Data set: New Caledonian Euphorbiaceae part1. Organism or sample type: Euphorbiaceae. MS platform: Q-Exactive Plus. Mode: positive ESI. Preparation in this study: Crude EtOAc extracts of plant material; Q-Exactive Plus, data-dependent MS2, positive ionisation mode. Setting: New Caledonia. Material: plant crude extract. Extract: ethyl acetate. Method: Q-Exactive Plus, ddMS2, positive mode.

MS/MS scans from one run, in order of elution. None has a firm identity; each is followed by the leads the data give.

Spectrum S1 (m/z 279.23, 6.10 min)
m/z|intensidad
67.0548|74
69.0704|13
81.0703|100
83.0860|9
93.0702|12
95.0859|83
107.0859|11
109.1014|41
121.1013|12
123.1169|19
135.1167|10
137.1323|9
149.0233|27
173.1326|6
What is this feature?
By mass alone: 137.1323 C10H17+, 83.0860 C6H11+, 69.0704 C5H9+, 67.0548 C5H7+. No formula scored well. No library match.

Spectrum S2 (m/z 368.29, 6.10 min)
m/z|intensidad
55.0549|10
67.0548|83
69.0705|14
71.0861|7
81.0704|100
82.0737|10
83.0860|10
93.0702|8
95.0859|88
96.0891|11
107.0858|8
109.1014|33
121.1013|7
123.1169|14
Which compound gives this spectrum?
By mass alone: 109.1014 C8H13+, 95.0859 C7H11+, 81.0704 C6H9+, 69.0705 C5H9+, 67.0548 C5H7+. No formula scored well. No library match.

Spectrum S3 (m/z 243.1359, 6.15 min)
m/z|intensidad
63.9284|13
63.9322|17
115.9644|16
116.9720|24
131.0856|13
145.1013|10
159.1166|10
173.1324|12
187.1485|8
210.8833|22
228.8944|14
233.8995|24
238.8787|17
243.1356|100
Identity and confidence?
By mass alone: 173.1324 C13H17+, 159.1166 C12H15+, 145.1013 C11H13+, 131.0856 C10H11+. No formula scored well. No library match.

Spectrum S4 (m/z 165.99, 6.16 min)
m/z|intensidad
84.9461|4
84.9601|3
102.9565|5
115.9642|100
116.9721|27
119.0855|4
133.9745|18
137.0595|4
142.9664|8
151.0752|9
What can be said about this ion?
Likely inorganic or metal-containing ion.

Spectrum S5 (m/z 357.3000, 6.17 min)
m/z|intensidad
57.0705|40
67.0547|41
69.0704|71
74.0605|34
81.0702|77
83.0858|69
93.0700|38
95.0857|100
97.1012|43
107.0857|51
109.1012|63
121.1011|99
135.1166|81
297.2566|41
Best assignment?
By mass alone: 109.1012 C8H13+, 95.0857 C7H11+, 83.0858 C6H11+, 81.0702 C6H9+, 69.0704 C5H9+. No formula scored well. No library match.

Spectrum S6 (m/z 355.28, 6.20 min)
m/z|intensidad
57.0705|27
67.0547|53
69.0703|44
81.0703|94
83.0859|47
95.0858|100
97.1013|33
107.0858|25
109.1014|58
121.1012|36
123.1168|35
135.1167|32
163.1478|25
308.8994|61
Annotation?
By mass alone: 109.1014 C8H13+, 95.0858 C7H11+, 83.0859 C6H11+, 81.0703 C6H9+, 67.0547 C5H7+. No formula scored well. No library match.

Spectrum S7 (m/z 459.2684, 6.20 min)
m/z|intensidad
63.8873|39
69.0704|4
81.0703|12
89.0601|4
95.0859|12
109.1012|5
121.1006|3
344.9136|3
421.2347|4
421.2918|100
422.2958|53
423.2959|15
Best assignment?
By mass alone: 95.0859 C7H11+, 81.0703 C6H9+. No formula scored well. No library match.

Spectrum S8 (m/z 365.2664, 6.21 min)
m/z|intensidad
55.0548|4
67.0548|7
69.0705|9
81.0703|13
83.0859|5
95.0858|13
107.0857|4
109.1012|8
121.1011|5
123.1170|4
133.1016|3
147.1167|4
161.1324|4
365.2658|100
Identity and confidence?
By mass alone: 109.1012 C8H13+, 95.0858 C7H11+, 81.0703 C6H9+, 69.0705 C5H9+, 67.0548 C5H7+. No formula scored well. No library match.

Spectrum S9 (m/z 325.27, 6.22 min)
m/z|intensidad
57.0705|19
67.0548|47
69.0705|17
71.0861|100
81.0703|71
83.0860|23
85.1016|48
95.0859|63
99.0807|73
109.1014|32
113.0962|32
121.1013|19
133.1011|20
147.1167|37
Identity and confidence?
By mass alone: 99.0807 C6H11O+, 95.0859 C7H11+, 85.1016 C6H13+, 81.0703 C6H9+, 71.0861 C5H11+. No formula scored well. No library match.

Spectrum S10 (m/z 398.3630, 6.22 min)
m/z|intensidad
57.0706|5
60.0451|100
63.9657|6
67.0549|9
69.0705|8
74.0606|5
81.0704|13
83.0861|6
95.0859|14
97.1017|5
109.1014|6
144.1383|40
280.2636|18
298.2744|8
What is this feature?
By mass alone: 144.1383 C8H18NO+, 95.0859 C7H11+, 81.0704 C6H9+, 69.0705 C5H9+, 67.0549 C5H7+. No formula scored well. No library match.

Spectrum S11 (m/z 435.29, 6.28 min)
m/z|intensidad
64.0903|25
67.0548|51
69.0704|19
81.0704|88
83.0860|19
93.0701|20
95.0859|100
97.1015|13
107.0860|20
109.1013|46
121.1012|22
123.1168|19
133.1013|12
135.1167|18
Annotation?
By mass alone: 109.1013 C8H13+, 107.0860 C8H11+, 95.0859 C7H11+, 81.0704 C6H9+, 67.0548 C5H7+. No formula scored well. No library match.

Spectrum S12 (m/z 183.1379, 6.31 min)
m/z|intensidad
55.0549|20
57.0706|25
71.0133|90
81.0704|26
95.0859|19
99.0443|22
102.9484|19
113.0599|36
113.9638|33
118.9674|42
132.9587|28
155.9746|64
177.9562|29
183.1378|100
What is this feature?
By mass alone: 113.0599 C6H9O2+, 99.0443 C5H7O2+, 95.0859 C7H11+, 81.0704 C6H9+, 71.0133 C3H3O2+. No formula scored well. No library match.

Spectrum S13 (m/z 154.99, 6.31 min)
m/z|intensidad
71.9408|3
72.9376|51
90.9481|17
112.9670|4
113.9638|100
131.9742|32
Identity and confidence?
Likely inorganic or metal-containing ion.

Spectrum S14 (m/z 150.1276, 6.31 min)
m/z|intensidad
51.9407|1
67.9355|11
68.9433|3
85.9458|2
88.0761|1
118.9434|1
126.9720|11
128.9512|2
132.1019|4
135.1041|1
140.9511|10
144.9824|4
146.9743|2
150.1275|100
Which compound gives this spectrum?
No formula scored well. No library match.

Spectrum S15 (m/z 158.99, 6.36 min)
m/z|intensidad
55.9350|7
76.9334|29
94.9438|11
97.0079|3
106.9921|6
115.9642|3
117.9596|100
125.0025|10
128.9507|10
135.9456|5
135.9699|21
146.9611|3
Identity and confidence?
Likely inorganic or metal-containing ion.
